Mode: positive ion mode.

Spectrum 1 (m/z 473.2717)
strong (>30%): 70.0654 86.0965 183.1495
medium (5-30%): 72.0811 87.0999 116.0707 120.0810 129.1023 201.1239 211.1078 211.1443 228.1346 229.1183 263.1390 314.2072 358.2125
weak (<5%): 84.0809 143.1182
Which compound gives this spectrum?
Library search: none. Tentative formulas, best first: C20H37N6O7+, score 0.34. By mass alone: 129.1023 C6H13N2O+, 120.0810 C8H10N+, 116.0707 C5H10NO2+, 86.0965 C5H12N+, 72.0811 C4H10N+, 70.0654 C4H8N+. Retention 2.9 min.

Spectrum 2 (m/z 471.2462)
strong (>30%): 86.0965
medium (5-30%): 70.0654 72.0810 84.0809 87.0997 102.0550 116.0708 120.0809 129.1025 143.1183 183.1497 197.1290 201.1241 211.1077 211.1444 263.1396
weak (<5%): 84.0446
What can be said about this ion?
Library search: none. No confident formula. By mass alone: 143.1183 C7H15N2O+, 129.1025 C6H13N2O+, 120.0809 C8H10N+, 116.0708 C5H10NO2+, 102.0550 C4H8NO2+, 86.0965 C5H12N+, 84.0809 C5H10N+, 72.0810 C4H10N+, 70.0654 C4H8N+. Retention 3.0 min.

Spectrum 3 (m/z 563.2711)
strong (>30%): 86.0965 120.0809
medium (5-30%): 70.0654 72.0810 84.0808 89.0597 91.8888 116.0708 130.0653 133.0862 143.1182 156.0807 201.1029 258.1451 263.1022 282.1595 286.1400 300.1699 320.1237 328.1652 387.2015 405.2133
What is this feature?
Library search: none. Tentative formulas, best first: C27H39N4O9+, score 0.14. By mass alone: 156.0807 C11H10N+, 143.1182 C7H15N2O+, 133.0862 C6H13O3+, 130.0653 C9H8N+, 120.0809 C8H10N+, 116.0708 C5H10NO2+, 89.0597 C4H9O2+, 86.0965 C5H12N+, 84.0808 C5H10N+, 72.0810 C4H10N+, 70.0654 C4H8N+. Retention 3.0 min.

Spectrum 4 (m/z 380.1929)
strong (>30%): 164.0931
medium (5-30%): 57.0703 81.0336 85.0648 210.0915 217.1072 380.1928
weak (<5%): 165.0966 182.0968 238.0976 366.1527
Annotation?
Tentatively CCCCC(=O)OC1C(O)C(CO)OC1n1cnc2c(N(C)C)ncnc21 or a related isomer (C17H25N5O5, [M+H]+). Class: Purine nucleosides. Estimated probability 0.51. Retention 3.3 min.
Chance of each structure for C17H25N5O5 [M+H]+: CC(C)CC(=O)OCC1OC(n2cnc3c(N(C)C)ncnc32)C(O)C1O (in silico) 0.09; CCCCC(=O)OC1C(O)C(CO)OC1n1cnc2c(N(C)C)ncnc21 0.07; CCCCC(=O)OC1C(O)C(O)COC1n1cnc2c(N(C)C)ncnc21 0.04; Cc1nc2c(ncn2C2OC(CO)C(O)C2OC(=O)CC(C)C)c(=N)n1C 0.04; not listed 0.76
Fragment ions: 57.0703 = C4H9+; 81.0336 = C5H5O+; 85.0648 = C5H9O+; 164.0931 = C7H10N5+; 182.0968 = C13H12N+; 210.0915 = C14H12NO+; 217.1072 = C10H17O5+; 238.0976 = C14H12N3O+; 380.1928 = C17H26N5O5+ (precursor)

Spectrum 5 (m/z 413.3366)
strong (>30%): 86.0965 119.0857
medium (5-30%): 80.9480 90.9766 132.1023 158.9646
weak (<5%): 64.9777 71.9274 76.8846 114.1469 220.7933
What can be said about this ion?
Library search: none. Tentative formulas, best first: C23H45N2O4+, score 0.29. By mass alone: 132.1023 C6H14NO2+, 119.0857 C9H11+, 86.0965 C5H12N+. Retention 6.2 min.

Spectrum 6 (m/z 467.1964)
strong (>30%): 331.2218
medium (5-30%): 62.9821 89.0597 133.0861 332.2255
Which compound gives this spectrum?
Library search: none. No confident formula. By mass alone: 133.0861 C6H13O3+, 89.0597 C4H9O2+. Retention 6.3 min.

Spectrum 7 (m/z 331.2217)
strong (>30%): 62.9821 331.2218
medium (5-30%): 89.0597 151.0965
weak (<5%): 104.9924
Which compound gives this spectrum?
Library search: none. No confident formula. By mass alone: 151.0965 C6H15O4+, 89.0597 C4H9O2+. Retention 6.3 min.

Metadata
Organism or sample type: Bacteroides vulgatus
Mass spectrometer: Q Exactive
Preparation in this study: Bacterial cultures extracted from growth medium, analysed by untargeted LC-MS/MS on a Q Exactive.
This injection: time: 72 h; strain: G000012825 | Phocaeicola vulgatus ATCC 8482; material: bacterial culture; treatment: bile acids added
Project: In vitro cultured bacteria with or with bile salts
Tags: Bile acids, Mono-culture
Accession: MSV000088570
